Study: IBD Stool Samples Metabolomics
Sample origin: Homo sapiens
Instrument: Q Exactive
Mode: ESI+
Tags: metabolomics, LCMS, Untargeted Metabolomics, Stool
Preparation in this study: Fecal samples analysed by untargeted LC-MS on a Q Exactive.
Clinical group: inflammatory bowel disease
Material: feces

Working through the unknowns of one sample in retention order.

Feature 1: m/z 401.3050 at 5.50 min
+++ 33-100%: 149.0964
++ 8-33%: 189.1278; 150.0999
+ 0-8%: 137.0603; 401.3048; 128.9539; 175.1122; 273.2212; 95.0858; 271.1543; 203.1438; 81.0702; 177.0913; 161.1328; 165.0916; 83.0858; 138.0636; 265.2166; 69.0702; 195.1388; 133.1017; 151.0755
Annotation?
Ion C26H41O3+, likely [M+H]+ of C26H40O3; structure open. Estimated probability 0.82.
Peaks: 81.0702 C6H9+; 95.0858 C7H11+; 137.0603 C8H9O2+; 149.0964 C10H13O+; 175.1122 C12H15O+; 177.0913 C11H13O2+; 189.1278 C13H17O+; 203.1438 C14H19O+ (C12H22O2 lost); 273.2212 C19H29O+ (C7H12O2 lost); 401.3048 C26H41O3+ (precursor)
Chance of each structure for C26H40O3 [M+H]+: CC(=CCCC1(C)CCc2c(C)cc(C)c(C)c2O1)CCCC(C)CCC(=O)O (in silico): 10%; not listed: 90%

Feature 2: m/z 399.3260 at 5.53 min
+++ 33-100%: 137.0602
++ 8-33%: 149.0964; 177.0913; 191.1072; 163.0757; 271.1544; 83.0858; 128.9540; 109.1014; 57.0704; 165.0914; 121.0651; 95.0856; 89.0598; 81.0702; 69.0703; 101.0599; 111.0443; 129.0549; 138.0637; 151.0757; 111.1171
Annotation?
Ion C27H43O2+, likely [M+H]+ of C27H42O2; structure open. Class: Prenol lipids. Estimated probability 0.78.
Peaks: 57.0704 C4H9+; 69.0703 C5H9+; 81.0702 C6H9+; 83.0858 C6H11+; 95.0856 C7H11+; 101.0599 C5H9O2+; 109.1014 C8H13+; 111.0443 C6H7O2+; 111.1171 C8H15+; 121.0651 C8H9O+; 137.0602 C8H9O2+; 149.0964 C10H13O+; 151.0757 C9H11O2+; 163.0757 C10H11O2+; 165.0914 C10H13O2+; 177.0913 C11H13O2+; 191.1072 C12H15O2+
Chance of each structure for C27H42O2 [M+H]+: CC(C)=CCCC(C)=CCCC(C)CCCC1(C)CCc2cc(O)cc(C)c2O1: 42%; not listed: 58%

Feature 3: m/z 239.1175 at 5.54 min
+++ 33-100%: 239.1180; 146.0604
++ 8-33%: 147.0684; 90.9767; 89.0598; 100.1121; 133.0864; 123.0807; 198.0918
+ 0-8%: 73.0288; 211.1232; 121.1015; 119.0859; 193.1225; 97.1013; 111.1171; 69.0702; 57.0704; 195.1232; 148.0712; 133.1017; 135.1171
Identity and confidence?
Ion formula probably C15H15N2O+. A better scan would help confirm this.

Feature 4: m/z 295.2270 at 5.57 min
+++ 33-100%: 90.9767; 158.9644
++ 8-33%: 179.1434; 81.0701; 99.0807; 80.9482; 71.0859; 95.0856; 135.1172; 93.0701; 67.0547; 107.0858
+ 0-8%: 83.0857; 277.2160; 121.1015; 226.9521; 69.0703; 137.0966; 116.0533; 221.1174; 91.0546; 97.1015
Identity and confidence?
Ion C18H31O3+, likely [M+H]+ of C18H30O3; structure open. Much of the strong signal is not assigned to this ion.

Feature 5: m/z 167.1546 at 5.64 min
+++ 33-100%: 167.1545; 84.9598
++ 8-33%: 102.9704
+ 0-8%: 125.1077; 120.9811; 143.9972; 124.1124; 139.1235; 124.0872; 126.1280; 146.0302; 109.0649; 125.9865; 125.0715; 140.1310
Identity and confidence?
Ion formula probably C10H19N2+. The call may need more than this one scan.

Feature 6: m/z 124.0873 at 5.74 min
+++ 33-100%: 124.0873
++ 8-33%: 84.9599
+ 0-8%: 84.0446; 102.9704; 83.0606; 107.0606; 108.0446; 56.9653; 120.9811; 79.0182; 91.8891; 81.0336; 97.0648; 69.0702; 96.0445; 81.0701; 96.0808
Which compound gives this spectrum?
Ion formula probably C6H10N3+. The call may need more than this one scan.

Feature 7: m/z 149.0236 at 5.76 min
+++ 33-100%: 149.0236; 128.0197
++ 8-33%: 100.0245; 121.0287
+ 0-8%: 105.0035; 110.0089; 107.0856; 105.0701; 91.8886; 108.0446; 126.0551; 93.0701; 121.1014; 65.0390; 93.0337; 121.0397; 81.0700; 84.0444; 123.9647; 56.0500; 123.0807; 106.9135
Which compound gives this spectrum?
The ion is C8H5O3+. A better scan would help confirm this.

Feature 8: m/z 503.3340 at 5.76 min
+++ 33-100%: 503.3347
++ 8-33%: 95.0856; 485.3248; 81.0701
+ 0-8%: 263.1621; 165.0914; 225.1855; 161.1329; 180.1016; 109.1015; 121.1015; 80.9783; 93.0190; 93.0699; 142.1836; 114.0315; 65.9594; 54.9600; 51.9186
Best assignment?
Ion formula probably C28H48NaO6+. A better scan would help confirm this. Estimated probability 0.61.
Peaks: 81.0701 C6H9+; 93.0190 C2H5O4+; 93.0699 C7H9+; 95.0856 C7H11+; 109.1015 C8H13+; 121.1015 C9H13+; 161.1329 C12H17+; 165.0914 C10H13O2+; 225.1855 C14H25O2+; 263.1621 C14H24NaO3+; 485.3248 C28H46NaO5+ (H2O lost); 503.3347 C28H48NaO6+ (precursor)

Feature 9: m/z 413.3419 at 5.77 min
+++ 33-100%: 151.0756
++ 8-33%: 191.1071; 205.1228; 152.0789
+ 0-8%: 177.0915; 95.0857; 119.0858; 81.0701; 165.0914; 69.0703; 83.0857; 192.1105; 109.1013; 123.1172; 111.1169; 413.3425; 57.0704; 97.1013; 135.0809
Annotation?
[M+H]+ of C28H44O2; a weak lead is CC(C)=CCCC(C)CCCC(C)=CCCC1(C)CCc2cc(O)c(C)c(C)c2O1 or something close to it. Class: Prenol lipids. Estimated probability 0.51.
Peaks: 69.0703 C5H9+; 81.0701 C6H9+; 83.0857 C6H11+; 95.0857 C7H11+; 119.0858 C9H11+; 151.0756 C9H11O2+; 165.0914 C10H13O2+; 177.0915 C11H13O2+; 191.1071 C12H15O2+; 205.1228 C13H17O2+; 413.3425 C28H45O2+ (precursor)
Chance of each structure for C28H44O2 [M+H]+: CC(C)=CCCC(C)CCCC(C)=CCCC1(C)CCc2cc(O)c(C)c(C)c2O1: 31%; CC(=CCCC1(C)CCc2c(C)c(O)cc(C)c2O1)CCC=C(C)CCCC(C)C: 18%; C=CC(C(C)CCC=C(C)CCCC(C)C)C1(C)CCc2c(C)c(O)cc(C)c2O1: 4%; not listed: 47%

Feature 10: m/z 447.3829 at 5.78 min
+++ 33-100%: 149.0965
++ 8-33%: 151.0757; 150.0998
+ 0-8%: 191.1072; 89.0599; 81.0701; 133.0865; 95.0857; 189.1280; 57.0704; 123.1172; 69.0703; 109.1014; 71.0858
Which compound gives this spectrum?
Ranked ion formulas (unconfirmed): C29H51O3+ (score 0.63, explains 89%). If C29H51O3+: main product ions: 191.1072 C12H15O2+, 151.0757 C9H11O2+, 149.0965 C10H13O+. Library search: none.

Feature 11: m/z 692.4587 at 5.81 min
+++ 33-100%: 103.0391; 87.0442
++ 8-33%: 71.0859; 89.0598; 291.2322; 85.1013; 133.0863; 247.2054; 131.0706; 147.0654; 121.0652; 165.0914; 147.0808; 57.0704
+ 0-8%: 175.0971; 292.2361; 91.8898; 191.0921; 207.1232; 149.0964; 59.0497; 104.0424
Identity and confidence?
[M+NH4]+ of C35H62O12; a weak lead is CCCCCCCCCc1ccc(OCCOCCOCCOCCOCCOCCOCCOCCOCCOCC(=O)O)cc1 or something close to it. Estimated probability 0.53.
Peaks: 57.0704 C4H9+; 71.0859 C5H11+; 85.1013 C6H13+; 87.0442 C4H7O2+; 89.0598 C4H9O2+; 103.0391 C4H7O3+; 121.0652 C8H9O+; 131.0706 C6H11O3+; 133.0863 C6H13O3+; 147.0654 C6H11O4+; 147.0808 C10H11O+; 149.0964 C10H13O+; 165.0914 C10H13O2+; 175.0971 C8H15O4+; 191.0921 C8H15O5+; 207.1232 C9H19O5+; 247.2054 C17H27O+; 291.2322 C19H31O2+
Chance of each structure for C35H62O12 [M+NH4]+: CCCCCCCCCc1ccc(OCCOCCOCCOCCOCCOCCOCCOCCOCCOCC(=O)O)cc1: 42%; CCC(C)CCC(CC)c1ccc(OCCOCCOCCOCCOCCOCCOCCOCCOCCOCC(=O)O)cc1: 6%; not listed: 52%

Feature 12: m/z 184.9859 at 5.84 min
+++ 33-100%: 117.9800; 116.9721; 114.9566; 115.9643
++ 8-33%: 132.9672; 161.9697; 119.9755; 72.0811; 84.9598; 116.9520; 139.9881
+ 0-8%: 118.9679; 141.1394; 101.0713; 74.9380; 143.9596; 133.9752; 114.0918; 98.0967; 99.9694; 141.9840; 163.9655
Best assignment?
Reads as inorganic or metal-containing ion. A better scan would help confirm this. Estimated probability 0.78.

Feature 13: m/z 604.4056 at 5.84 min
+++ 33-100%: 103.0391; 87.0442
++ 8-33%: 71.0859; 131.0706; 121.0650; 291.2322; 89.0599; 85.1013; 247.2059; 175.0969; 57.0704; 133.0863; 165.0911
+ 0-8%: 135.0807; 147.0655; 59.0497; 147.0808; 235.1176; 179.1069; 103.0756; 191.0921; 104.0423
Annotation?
[M+NH4]+ of C31H54O10; a weak lead is CCCCCCCCCc1ccc(OCCOCCOCCOCCOCCOCCOCCOCC(=O)O)cc1 or something close to it. Class: Phenol ethers. Estimated probability 0.52.
Peaks: 57.0704 C4H9+; 59.0497 C3H7O+; 71.0859 C5H11+; 85.1013 C6H13+; 87.0442 C4H7O2+; 89.0599 C4H9O2+; 103.0391 C4H7O3+; 121.0650 C8H9O+; 131.0706 C6H11O3+; 133.0863 C6H13O3+; 135.0807 C9H11O+; 147.0655 C6H11O4+; 147.0808 C10H11O+; 165.0911 C10H13O2+; 175.0969 C8H15O4+; 247.2059 C17H27O+; 291.2322 C19H31O2+
Chance of each structure for C31H54O10 [M+NH4]+: CCCCCCCCCc1ccc(OCCOCCOCCOCCOCCOCCOCCOCC(=O)O)cc1: 39%; CCC(C)CCC(CC)c1ccc(OCCOCCOCCOCCOCCOCCOCCOCC(=O)O)cc1: 5%; CCCCCCC(C)(C)c1ccc(OCCOCCOCCOCCOCCOCCOCCOCC(=O)O)cc1 (in silico): 3%; not listed: 53%

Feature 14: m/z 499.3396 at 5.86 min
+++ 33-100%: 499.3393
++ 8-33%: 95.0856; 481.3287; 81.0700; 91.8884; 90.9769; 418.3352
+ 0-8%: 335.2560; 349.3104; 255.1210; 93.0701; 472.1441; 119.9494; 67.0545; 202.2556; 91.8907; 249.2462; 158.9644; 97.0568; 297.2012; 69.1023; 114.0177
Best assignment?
The ion is C29H48NaO5+. A better scan would help confirm this.

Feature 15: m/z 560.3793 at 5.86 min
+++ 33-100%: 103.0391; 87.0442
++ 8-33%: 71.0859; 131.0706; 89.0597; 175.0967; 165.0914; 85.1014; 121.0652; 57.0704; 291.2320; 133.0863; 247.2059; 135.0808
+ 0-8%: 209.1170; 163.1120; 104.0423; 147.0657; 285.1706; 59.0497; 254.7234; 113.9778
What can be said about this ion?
[M+NH4]+ of C29H50O9; a weak lead is CCCCCCCCCc1ccc(OCCOCCOCCOCCOCCOCCOCC(=O)O)cc1 or something close to it. Estimated probability 0.52.
Peaks: 57.0704 C4H9+; 59.0497 C3H7O+; 71.0859 C5H11+; 85.1014 C6H13+; 87.0442 C4H7O2+; 89.0597 C4H9O2+; 103.0391 C4H7O3+; 121.0652 C8H9O+; 131.0706 C6H11O3+; 133.0863 C6H13O3+; 135.0808 C9H11O+; 147.0657 C6H11O4+; 163.1120 C11H15O+; 165.0914 C10H13O2+; 175.0967 C8H15O4+; 209.1170 C12H17O3+; 247.2059 C17H27O+; 285.1706 C15H25O5+; 291.2320 C19H31O2+
Chance of each structure for C29H50O9 [M+NH4]+: CCCCCCCCCc1ccc(OCCOCCOCCOCCOCCOCCOCC(=O)O)cc1: 36%; CCC(C)CCC(CC)c1ccc(OCCOCCOCCOCCOCCOCCOCC(=O)O)cc1: 8%; not listed: 56%

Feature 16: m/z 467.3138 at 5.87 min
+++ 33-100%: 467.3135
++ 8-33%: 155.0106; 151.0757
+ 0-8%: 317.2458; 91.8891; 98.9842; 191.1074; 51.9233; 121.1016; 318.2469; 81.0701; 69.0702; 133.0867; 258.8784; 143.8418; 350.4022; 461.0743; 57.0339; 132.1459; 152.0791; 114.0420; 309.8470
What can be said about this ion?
Ion formula probably C28H44NaO4+. Estimated probability 0.58.
Peaks: 57.0339 C3H5O+; 69.0702 C5H9+; 81.0701 C6H9+; 121.1016 C9H13+; 151.0757 C9H11O2+; 191.1074 C12H15O2+; 317.2458 C19H34NaO2+ (C9H10O2 lost); 467.3135 C28H44NaO4+ (precursor)

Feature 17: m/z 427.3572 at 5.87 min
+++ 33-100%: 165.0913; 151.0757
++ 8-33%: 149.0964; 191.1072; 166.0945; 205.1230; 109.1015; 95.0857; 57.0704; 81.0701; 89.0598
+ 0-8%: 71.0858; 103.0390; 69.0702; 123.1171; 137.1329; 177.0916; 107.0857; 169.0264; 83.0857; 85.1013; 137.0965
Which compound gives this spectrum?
Ion C29H47O2+, likely [M+H]+ of C29H46O2; structure open. Estimated probability 0.81.
Peaks: 57.0704 C4H9+; 69.0702 C5H9+; 71.0858 C5H11+; 81.0701 C6H9+; 95.0857 C7H11+; 107.0857 C8H11+; 109.1015 C8H13+; 123.1171 C9H15+; 137.1329 C10H17+; 149.0964 C10H13O+; 151.0757 C9H11O2+; 165.0913 C10H13O2+; 177.0916 C11H13O2+; 191.1072 C12H15O2+; 205.1230 C13H17O2+
Chance of each structure for C29H46O2 [M+H]+: CC(C)=CCCC(C)=CCCC(C)CCCC1(C)CCc2c(C)c(O)c(C)c(C)c2O1: 27%; CC(C)=CCCC(C)=CCCC(C)=CCCC(C)CCc1c(C)c(O)c(C)c(C)c1O: 7%; CCCCCC=CCC=CCCCCCCCC1(C)CCc2cc(O)c(C)c(C)c2O1: 5%; not listed: 61%

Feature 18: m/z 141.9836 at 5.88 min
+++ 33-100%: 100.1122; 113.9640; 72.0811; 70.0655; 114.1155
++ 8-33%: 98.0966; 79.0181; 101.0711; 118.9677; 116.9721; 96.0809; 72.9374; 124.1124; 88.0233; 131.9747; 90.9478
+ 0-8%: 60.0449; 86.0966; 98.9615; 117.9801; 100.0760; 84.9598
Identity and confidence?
Small ions: 79.0181 C5H3O+. No confident formula. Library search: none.

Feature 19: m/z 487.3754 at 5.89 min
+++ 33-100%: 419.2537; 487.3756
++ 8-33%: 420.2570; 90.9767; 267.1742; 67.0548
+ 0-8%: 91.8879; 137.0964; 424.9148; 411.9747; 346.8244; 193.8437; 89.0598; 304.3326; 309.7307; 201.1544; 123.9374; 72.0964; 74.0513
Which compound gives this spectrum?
Ion formula probably C26H51N2O6+. This ion alone may not settle the call. Much of the strong signal is not assigned to this ion.

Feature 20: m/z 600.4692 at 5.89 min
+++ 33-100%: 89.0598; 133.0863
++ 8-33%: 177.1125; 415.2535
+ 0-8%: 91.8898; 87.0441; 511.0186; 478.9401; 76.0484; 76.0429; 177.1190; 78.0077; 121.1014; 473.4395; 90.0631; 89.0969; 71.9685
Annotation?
[M+NH4]+ of C30H62O10; probably Polidocanol, CCCCCCCCCCCCOCCOCCOCCOCCOCCOCCOCCOCCOCCO or a near isomer. Class: Organooxygen compounds. Estimated probability 0.85.
Peaks: 87.0441 C4H7O2+; 89.0598 C4H9O2+; 133.0863 C6H13O3+; 177.1125 C8H17O4+; 415.2535 C18H39O10+ (C12H27N lost)
Chance of each structure for C30H62O10 [M+NH4]+: Polidocanol, CCCCCCCCCCCCOCCOCCOCCOCCOCCOCCOCCOCCOCCO: 85%; not listed: 15%

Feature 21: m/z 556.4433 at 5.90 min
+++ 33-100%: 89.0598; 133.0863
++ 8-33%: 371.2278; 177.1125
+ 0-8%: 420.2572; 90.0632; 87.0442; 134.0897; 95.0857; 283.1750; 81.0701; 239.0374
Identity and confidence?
[M+NH4]+ of C28H58O9; probably Octaethylene glycol monododecyl ether, CCCCCCCCCCCCOCCOCCOCCOCCOCCOCCOCCOCCO or a near isomer. Class: Organooxygen compounds. Estimated probability 0.73.
Peaks: 87.0442 C4H7O2+; 89.0598 C4H9O2+; 133.0863 C6H13O3+; 177.1125 C8H17O4+; 371.2278 C16H35O9+ (C12H27N lost)
Chance of each structure for C28H58O9 [M+NH4]+: Octaethylene glycol monododecyl ether, CCCCCCCCCCCCOCCOCCOCCOCCOCCOCCOCCOCCO: 73%; not listed: 27%

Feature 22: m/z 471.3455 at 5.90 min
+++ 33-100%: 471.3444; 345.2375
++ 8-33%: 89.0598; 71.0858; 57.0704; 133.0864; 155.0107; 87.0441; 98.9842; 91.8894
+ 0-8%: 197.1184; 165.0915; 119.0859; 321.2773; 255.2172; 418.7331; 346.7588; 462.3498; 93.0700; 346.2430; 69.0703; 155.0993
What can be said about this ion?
Small ions: 165.0915 C10H13O2+, 133.0864 C6H13O3+, 119.0859 C9H11+, 93.0700 C7H9+, 89.0598 C4H9O2+, 87.0441 C4H7O2+, 71.0858 C5H11+, 69.0703 C5H9+, 57.0704 C4H9+. Commonly read as 133.0864 (polyethylene glycol unit), 89.0598 (polyethylene glycol unit), though other structures fit. No confident formula. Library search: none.
